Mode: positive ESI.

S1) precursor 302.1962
302.1965 100 precursor
143.1182 79
86.0971 75 C5H12N+
112.0762 40 C6H10NO+
266.1752 33 C15H24NO3+ loss of 2 H2O
140.0707 32 C7H10NO2+
171.1134 17
184.1338 14 C10H18NO2+
132.1019 14 C6H14NO2+
101.0603 14 C5H9O2+
75.0561 13
84.0813 13 C5H10N+
149.0600 13 C9H9O2+
100.0763 12 C5H10NO+
Ion C15H28NO5+, likely [M+H]+ of C15H27NO5; structure open. A better scan would help confirm this. Retention 2.5 min.

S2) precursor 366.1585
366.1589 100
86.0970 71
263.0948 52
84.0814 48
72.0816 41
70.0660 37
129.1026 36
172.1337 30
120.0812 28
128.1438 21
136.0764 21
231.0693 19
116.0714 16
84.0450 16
Low-mass fragments fit 172.1337 C9H18NO2+, 136.0764 C8H10NO+, 129.1026 C6H13N2O+, 128.1438 C8H18N+, 120.0812 C8H10N+, 116.0714 C5H10NO2+, 86.0970 C5H12N+, 84.0814 C5H10N+, 84.0450 C4H6NO+, 72.0816 C4H10N+. Commonly read as 136.0764 (tyrosine immonium), 120.0812 (phenylalanine immonium), 86.0970 (leucine or isoleucine immonium), though other structures fit. Ranked ion formulas (unconfirmed): C18H25ClN3O3+ (score 0.14, explains 90%). Retention 2.5 min.

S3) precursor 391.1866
391.1867 100 precursor
273.1236 31 C15H17N2O3+
86.0972 12 C5H12N+
149.0237 10 C8H5O3+
291.1342 6 C15H19N2O4+
70.0659 6 C4H8N+
72.0815 6 C4H10N+
84.0815 5 C5H10N+
120.0810 4 C8H10N+
188.0712 4 C11H10NO2+
136.0761 4 C8H10NO+
55.0550 4 C4H7+
159.1134 3 C7H15N2O2+
129.1028 3 C6H13N2O+
Tentative composition C20H27N2O6+. Another ion of the same compound would help confirm this. Retention 2.5 min.

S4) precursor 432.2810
89.0604 100 C4H9O2+
133.0862 63 C6H13O3+
177.1124 20 C8H17O4+
415.2541 15 C18H39O10+ loss of NH3
86.0972 5
87.0447 4 C4H7O2+
221.1391 3
70.0660 2
107.0708 2
131.0708 2
72.0817 2
Likely Nonaethylene glycol, OCCOCCOCCOCCOCCOCCOCCOCCOCCO (C18H38O10, [M+NH4]+). Class: Organooxygen compounds. Retention 2.5 min.
Ranked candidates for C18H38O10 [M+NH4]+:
  Nonaethylene glycol, OCCOCCOCCOCCOCCOCCOCCOCCOCCO, p=0.88
  something else, p=0.12

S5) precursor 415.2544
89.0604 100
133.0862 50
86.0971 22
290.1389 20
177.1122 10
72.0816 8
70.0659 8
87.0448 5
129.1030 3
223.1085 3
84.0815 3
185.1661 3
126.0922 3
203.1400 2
Low-mass fragments fit 133.0862 C6H13O3+, 89.0604 C4H9O2+, 86.0971 C5H12N+. Commonly read as 133.0862 (polyethylene glycol unit), 89.0604 (polyethylene glycol unit), 86.0971 (leucine or isoleucine immonium), though other structures fit. Retention 2.5 min.

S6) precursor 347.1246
347.1243 100 precursor
187.1444 48
86.0971 22 C5H12N+
301.1185 21 C16H17N2O4+ loss of CH2O2
287.1030 20 C15H15N2O4+ loss of C2H4O2
241.0973 17 C14H13N2O2+
188.1480 16
226.0867 15 C14H12NO2+
182.0815 14 C9H12NO3+
215.1394 11
269.0929 11 C15H13N2O3+ loss of C2H6O3
268.0968 10 C16H14NO3+ loss of CH5NO3
166.0502 10 C8H8NO3+
138.0553 9 C7H8NO2+
Tentative composition C17H19N2O6+. Retention 2.5 min.

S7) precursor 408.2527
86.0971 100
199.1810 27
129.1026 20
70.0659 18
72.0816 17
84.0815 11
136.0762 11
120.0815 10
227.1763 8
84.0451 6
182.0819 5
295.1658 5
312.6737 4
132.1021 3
Low-mass fragments fit 136.0762 C8H10NO+, 129.1026 C6H13N2O+, 120.0815 C8H10N+, 86.0971 C5H12N+, 84.0815 C5H10N+, 84.0451 C4H6NO+, 70.0659 C4H8N+. Commonly read as 86.0971 (leucine or isoleucine immonium), 70.0659 (proline immonium), though other structures fit. Retention 2.5 min.

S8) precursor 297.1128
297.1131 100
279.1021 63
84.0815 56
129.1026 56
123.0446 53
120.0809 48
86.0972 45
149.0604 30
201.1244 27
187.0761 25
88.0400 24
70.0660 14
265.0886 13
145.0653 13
Losses from the precursor: H2O to 279.1021. Low-mass fragments fit 129.1026 C6H13N2O+, 123.0446 C7H7O2+, 120.0809 C8H10N+, 88.0400 C3H6NO2+, 86.0972 C5H12N+, 84.0815 C5H10N+. Commonly read as 120.0809 (phenylalanine immonium), 86.0972 (leucine or isoleucine immonium), 84.0815 (lysine or pipecolate immonium), though other structures fit. Ranked ion formulas (unconfirmed): C11H17N6O2S+ (score 0.14, explains 84%). Retention 2.5 min.

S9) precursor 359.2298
200.1396 100 C9H18N3O2+
86.0971 87 C5H12N+
183.1130 25 C9H15N2O2+
155.1180 22 C8H15N2O+
228.1346 22 C10H18N3O3+
141.1025 9 C7H13N2O+
132.1021 8 C6H14NO2+
87.0559 6 C3H7N2O+
138.0914 5 C8H12NO+
84.0815 5 C5H10N+
245.1864 5 C12H25N2O3+
325.1771 5
129.1023 4 C6H13N2O+
70.0659 4 C4H8N+
Tentatively Asn-Leu-Ile, CCC(C)C(NC(=O)C(CC(C)C)NC(=O)C(N)CC(N)=O)C(=O)O or a related isomer (C16H30N4O5, [M+H]+). Class: Polypeptides. Retention 2.5 min.

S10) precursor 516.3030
89.0604 100 C4H9O2+
133.0862 54 C6H13O3+
87.0447 39 C4H7O2+
99.0447 38 C5H7O2+
111.0445 24 C6H7O2+
86.0970 23
155.0704 22 C8H11O3+
499.2761 21 C22H43O12+ loss of NH3
69.0343 15 C4H5O+
70.0658 14
83.0498 11 C5H7O+
177.1124 9 C8H17O4+
125.0598 9 C7H9O2+
173.0812 8 C8H13O4+
Tentative composition C22H46NO12+. Retention 2.5 min.

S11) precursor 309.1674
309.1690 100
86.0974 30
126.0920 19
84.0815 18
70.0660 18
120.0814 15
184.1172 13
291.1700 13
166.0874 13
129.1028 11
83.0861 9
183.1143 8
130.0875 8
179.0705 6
Low-mass fragments fit 129.1028 C6H13N2O+, 126.0920 C7H12NO+, 120.0814 C8H10N+, 84.0815 C5H10N+, 83.0861 C6H11+. Commonly read as 120.0814 (phenylalanine immonium), 84.0815 (lysine or pipecolate immonium), though other structures fit. Retention 2.6 min.

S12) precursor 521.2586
521.2581 100 precursor
70.0660 24 C4H8N+
86.0971 17 C5H12N+
229.1556 14 C11H21N2O3+
84.0815 7 C5H10N+
89.0602 6 C4H9O2+
72.0816 6 C4H10N+
129.1028 6 C6H13N2O+
136.0763 5 C8H10NO+
102.0559 5 C4H8NO2+
110.0715 5 C5H8N3+
133.0863 5 C6H13O3+
507.6124 4
120.0810 4 C8H10N+
Tentative composition C23H38N4NaO8+. Another ion of the same compound would help confirm this. Retention 2.6 min.

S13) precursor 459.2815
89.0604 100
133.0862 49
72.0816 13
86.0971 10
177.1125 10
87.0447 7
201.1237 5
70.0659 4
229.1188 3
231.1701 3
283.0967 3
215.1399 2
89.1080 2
Low-mass fragments fit 133.0862 C6H13O3+, 89.0604 C4H9O2+, 87.0447 C4H7O2+, 86.0971 C5H12N+. Commonly read as 133.0862 (polyethylene glycol unit), 89.0604 (polyethylene glycol unit), though other structures fit. Ranked ion formulas (unconfirmed): C21H39N4O7+ (score 0.09, explains 86%). Retention 2.6 min.

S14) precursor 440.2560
440.2552 100 precursor
86.0972 19 C5H12N+
72.0816 17 C4H10N+
70.0658 13 C4H8N+
84.0814 12 C5H10N+
136.0764 9 C8H10NO+
423.2266 7
351.1711 6 C21H23N2O3+ loss of C4H11NO
120.0812 5 C8H10N+
422.2455 5 C25H32N3O3+ loss of H2O
129.1026 4 C6H13N2O+
84.0448 4 C4H6NO+
88.0397 3 C3H6NO2+
294.1130 3 C18H16NO3+
Tentative composition C25H34N3O4+. Retention 2.6 min.

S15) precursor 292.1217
292.1214 100 precursor
179.0373 40 C9H8ClN2+
114.1280 4 C7H16N+
114.0919 4 C6H12NO+
69.0707 4 C5H9+
86.0970 3 C5H12N+
120.0811 2 C8H10N+
84.0813 2 C5H10N+
247.0994 2 C14H16ClN2+ loss of CH3NO
274.1558 2
70.0658 1
58.0295 1
112.1121 1
174.1029 1
Ion C15H19ClN3O+, likely [M+H]+ of C15H18ClN3O; structure open. Retention 2.6 min.
Ranked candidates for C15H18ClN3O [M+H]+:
  CC(CCCNC=O)Nc1ccnc2cc(Cl)ccc12 (in silico), p=0.14
  something else, p=0.86

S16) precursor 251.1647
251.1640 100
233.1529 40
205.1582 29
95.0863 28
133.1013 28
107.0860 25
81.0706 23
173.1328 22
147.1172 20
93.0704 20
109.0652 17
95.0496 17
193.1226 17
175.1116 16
Low-mass fragments fit 173.1328 C13H17+, 147.1172 C11H15+, 133.1013 C10H13+, 109.0652 C7H9O+, 107.0860 C8H11+, 95.0863 C7H11+, 95.0496 C6H7O+, 93.0704 C7H9+, 81.0706 C6H9+. Retention 2.6 min.

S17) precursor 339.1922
196.0971 100 C10H14NO3+
197.0811 17 C10H13O4+
126.0916 13 C7H12NO+
194.1179 8 C11H16NO2+
182.0814 5 C9H12NO3+
83.0863 5 C6H11+
136.0760 5 C8H10NO+
339.1882 4
164.0704 3
55.0551 2
181.0970 2
Tentative composition C17H27N2O5+. Another ion of the same compound would help confirm this. Retention 2.6 min.

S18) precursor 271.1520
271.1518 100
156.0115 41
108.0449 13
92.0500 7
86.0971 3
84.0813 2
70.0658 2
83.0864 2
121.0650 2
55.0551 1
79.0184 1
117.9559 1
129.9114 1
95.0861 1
Low-mass fragments fit 108.0449 C6H6NO+, 92.0500 C6H6N+, 86.0971 C5H12N+, 84.0813 C5H10N+, 70.0658 C4H8N+. Retention 2.6 min.

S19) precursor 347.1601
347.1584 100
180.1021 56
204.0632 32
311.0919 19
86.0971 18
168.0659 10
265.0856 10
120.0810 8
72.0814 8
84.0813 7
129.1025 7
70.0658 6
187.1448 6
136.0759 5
Low-mass fragments fit 168.0659 C8H10NO3+, 136.0759 C8H10NO+, 129.1025 C6H13N2O+, 120.0810 C8H10N+, 86.0971 C5H12N+, 84.0813 C5H10N+, 72.0814 C4H10N+, 70.0658 C4H8N+. Commonly read as 86.0971 (leucine or isoleucine immonium), though other structures fit. Retention 2.6 min.

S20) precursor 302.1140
302.1136 100 precursor
153.0787 92 C8H11NO2+•
149.0713 65 C8H9N2O+
165.0663 43 C8H9N2O2+
86.0971 43
143.1182 42
138.0553 16 C7H8NO2+
119.0605 11 C7H7N2+
152.0705 10 C8H10NO2+
171.1132 8
70.0659 6 C4H8N+
148.0636 6
166.0739 6
107.0495 6 C7H7O+
Tentatively Cc1ncc(CO)c(C=NNc2ccc(C(=O)O)cc2)c1O (C15H15N3O4, [M+H]+). Retention 2.6 min.
Ranked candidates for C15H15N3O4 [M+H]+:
  Cc1ncc(CO)c(C=NNc2ccc(C(=O)O)cc2)c1O, p=0.52
  Cc1ncc(CO)c(C=NN=Cc2ccc(O)c(O)c2)c1O, p=0.08
  something else, p=0.40

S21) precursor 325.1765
164.0708 100 C9H10NO2+
182.0815 66 C9H12NO3+
136.0759 12 C8H10NO+
126.0917 12 C7H12NO+
83.0862 5 C6H11+
86.0973 3
289.1552 3
55.0551 3
Tentative composition C16H25N2O5+. The call may need more than this one scan. Retention 2.6 min.

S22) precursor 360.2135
201.1237 100 C9H17N2O3+
86.0971 52 C5H12N+
229.1185 16 C10H17N2O4+
132.1023 10 C6H14NO2+
120.0811 9 C8H10N+
183.1128 9 C9H15N2O2+
70.0659 8 C4H8N+
141.1023 8 C7H13N2O+
156.1023 7 C8H14NO2+
84.0814 4 C5H10N+
129.1026 3
88.0399 3
184.0970 3
138.0918 3
Tentatively Asp-Ile-Ile, CCC(C)C(NC(=O)C(NC(=O)C(N)CC(=O)O)C(C)CC)C(=O)O or a related isomer (C16H29N3O6, [M+H]+). Retention 2.6 min.

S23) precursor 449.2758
449.2773 100 precursor
70.0659 37 C4H8N+
86.0972 26 C5H12N+
386.2445 24 C22H32N3O3+ loss of CH5NO2
72.0815 18 C4H10N+
168.1028 14 C9H14NO2+
215.1400 14 C10H19N2O3+
120.0817 13 C8H10N+
84.0817 13 C5H10N+
177.0684 11
261.1606 10 C15H21N2O2+
104.0538 9
136.0758 7 C8H10NO+
263.1408 7
Tentative composition C23H37N4O5+. The call may need more than this one scan. Retention 2.6 min.

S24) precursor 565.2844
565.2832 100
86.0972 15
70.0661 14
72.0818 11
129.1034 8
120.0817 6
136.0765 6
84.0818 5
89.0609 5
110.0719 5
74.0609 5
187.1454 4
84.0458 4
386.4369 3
Low-mass fragments fit 136.0765 C8H10NO+, 110.0719 C5H8N3+, 86.0972 C5H12N+. Commonly read as 136.0765 (tyrosine immonium), 110.0719 (histidine immonium), 86.0972 (leucine or isoleucine immonium), though other structures fit. Retention 2.6 min.

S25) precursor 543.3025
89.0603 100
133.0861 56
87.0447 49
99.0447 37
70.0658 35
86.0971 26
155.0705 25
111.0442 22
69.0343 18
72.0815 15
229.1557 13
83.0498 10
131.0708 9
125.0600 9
Low-mass fragments fit 155.0705 C8H11O3+, 133.0861 C6H13O3+, 131.0708 C6H11O3+, 125.0600 C7H9O2+, 111.0442 C6H7O2+, 99.0447 C5H7O2+, 89.0603 C4H9O2+, 87.0447 C4H7O2+, 86.0971 C5H12N+, 83.0498 C5H7O+, 72.0815 C4H10N+, 70.0658 C4H8N+. Commonly read as 133.0861 (polyethylene glycol unit), 89.0603 (polyethylene glycol unit), 86.0971 (leucine or isoleucine immonium), though other structures fit. Ranked ion formulas (unconfirmed): C25H43N4O9+ (score 0.15, explains 95%). Retention 2.6 min.

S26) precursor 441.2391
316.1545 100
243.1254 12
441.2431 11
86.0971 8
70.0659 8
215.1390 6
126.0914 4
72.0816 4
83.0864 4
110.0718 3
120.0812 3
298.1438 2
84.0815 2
Low-mass fragments fit 86.0971 C5H12N+. Ranked ion formulas (unconfirmed): C25H33N2O5+ (score 0.41, explains 72%). Retention 2.6 min.

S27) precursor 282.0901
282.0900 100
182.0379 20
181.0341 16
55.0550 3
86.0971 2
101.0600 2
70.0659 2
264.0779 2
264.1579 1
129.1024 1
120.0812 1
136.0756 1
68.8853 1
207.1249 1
Low-mass fragments fit 136.0756 C8H10NO+, 129.1024 C6H13N2O+, 120.0812 C8H10N+, 101.0600 C5H9O2+, 86.0971 C5H12N+, 70.0659 C4H8N+. Retention 2.6 min.

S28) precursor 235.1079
235.1080 100 precursor
217.0974 77 C12H13N2O2+ loss of H2O
191.0817 57 C10H11N2O2+ loss of C2H4O
189.1025 14 C11H13N2O+ loss of CH2O2
147.0919 13 C9H11N2+ loss of C3H4O3
161.1076 4 C10H13N2+ loss of C2H2O3
173.0712 4 C10H9N2O+ loss of C2H6O2
Tentatively 4-(2-hydroxyethyl)-6,7-dimethyl-1H-quinoxaline-2,3-dione, Cc1cc2[nH]c(=O)c(=O)n(CCO)c2cc1C (C12H14N2O3, [M+H]+). Retention 2.7 min.
Ranked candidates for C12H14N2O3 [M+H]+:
  4-(2-hydroxyethyl)-6,7-dimethyl-1H-quinoxaline-2,3-dione, Cc1cc2[nH]c(=O)c(=O)n(CCO)c2cc1C, p=0.56
  something else, p=0.44

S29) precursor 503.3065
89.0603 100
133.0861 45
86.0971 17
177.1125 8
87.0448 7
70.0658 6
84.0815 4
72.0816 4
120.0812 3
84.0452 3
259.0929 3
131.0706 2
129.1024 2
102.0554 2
Low-mass fragments fit 133.0861 C6H13O3+, 89.0603 C4H9O2+, 87.0448 C4H7O2+, 86.0971 C5H12N+, 70.0658 C4H8N+. Commonly read as 133.0861 (polyethylene glycol unit), 89.0603 (polyethylene glycol unit), 86.0971 (leucine or isoleucine immonium), though other structures fit. Retention 2.7 min.

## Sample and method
Sample origin: Homo sapiens
Instrument: Q Exactive
Extract: methanol-water (1:1)
Time: visit T2
Method: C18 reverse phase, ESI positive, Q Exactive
Material: feces
Clinical group: rheumatoid arthritis
Treatment: anti-inflammatory diet
Project: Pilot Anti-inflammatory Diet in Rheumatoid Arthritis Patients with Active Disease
